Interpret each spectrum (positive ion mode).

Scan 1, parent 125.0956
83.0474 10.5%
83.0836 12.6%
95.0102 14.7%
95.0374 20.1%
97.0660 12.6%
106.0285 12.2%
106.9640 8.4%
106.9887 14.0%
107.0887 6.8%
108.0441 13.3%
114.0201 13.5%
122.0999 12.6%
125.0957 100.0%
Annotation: Ion formula probably C8H13O+. Observed at 1.1 min.

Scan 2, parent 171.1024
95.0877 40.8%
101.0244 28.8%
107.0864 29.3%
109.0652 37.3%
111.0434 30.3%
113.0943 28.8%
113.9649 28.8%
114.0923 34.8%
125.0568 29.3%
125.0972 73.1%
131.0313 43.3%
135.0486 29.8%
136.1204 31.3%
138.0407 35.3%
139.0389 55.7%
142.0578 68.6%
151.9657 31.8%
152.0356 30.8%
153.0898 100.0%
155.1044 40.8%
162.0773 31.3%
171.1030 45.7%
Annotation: Ion C9H15O3+, likely [M+H]+ of C9H14O3; structure open. Much of the strong signal is not assigned to this ion. Observed at 1.2 min.

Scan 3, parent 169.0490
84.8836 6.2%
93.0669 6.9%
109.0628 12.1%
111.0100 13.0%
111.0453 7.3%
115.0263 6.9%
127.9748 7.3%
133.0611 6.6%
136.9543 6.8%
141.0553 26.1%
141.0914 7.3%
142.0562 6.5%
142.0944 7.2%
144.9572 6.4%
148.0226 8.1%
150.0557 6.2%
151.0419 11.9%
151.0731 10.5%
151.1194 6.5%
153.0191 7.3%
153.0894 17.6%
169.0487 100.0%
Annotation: Ion formula probably C8H9O4+. Observed at 1.1 min.

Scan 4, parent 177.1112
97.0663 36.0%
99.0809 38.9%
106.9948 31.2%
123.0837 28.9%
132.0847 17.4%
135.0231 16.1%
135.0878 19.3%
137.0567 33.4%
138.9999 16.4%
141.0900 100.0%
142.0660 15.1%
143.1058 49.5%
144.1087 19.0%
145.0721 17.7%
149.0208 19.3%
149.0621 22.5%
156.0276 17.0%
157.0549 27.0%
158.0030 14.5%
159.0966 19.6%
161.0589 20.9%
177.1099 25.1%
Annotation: Composition C8H17O4+; not identified further. This scan alone may not settle the call. Much of the strong signal is not assigned to this ion. Observed at 1.1 min.

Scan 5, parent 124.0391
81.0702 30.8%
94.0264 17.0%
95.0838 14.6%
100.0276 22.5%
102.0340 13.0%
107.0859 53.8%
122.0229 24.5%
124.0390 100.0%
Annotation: Ion formula probably C6H6NO2+. Observed at 1.0 min.

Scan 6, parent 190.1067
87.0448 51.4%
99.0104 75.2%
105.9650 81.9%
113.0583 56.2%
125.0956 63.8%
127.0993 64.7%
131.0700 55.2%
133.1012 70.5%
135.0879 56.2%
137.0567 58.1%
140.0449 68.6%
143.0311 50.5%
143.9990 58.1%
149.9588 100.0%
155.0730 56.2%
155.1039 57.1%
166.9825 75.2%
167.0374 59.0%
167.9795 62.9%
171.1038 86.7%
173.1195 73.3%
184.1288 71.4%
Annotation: Ion formula probably C8H16NO4+. This scan alone may not settle the call. Much of the strong signal is not assigned to this ion. Observed at 1.3 min.

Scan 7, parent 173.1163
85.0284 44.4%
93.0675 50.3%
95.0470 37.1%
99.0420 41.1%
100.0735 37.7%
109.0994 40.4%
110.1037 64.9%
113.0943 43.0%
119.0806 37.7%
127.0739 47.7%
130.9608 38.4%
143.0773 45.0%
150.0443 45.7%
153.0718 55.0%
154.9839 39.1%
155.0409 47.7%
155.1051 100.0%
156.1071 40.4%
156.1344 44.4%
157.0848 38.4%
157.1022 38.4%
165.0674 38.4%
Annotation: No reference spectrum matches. Formula: undetermined. Losses from the precursor: H2O to 155.1051, C2H6O to 127.0739, C2H4O2 to 113.0943, CH2O2 + H2O to 109.0994. Fragments with one fitting formula: 119.0806 C4H11N2O2+, 85.0284 C4H5O2+. Observed at 1.2 min.

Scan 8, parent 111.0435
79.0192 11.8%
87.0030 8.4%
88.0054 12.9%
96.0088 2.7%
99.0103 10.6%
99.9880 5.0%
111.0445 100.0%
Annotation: Ion formula probably C6H7O2+. This scan alone may not settle the call. Observed at 1.1 min.

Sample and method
Sample origin: Homo sapiens
Mass spectrometer: maXis
Material: house floor surface swab
Dataset: Amazon urbanization skin and environmental samples
Repository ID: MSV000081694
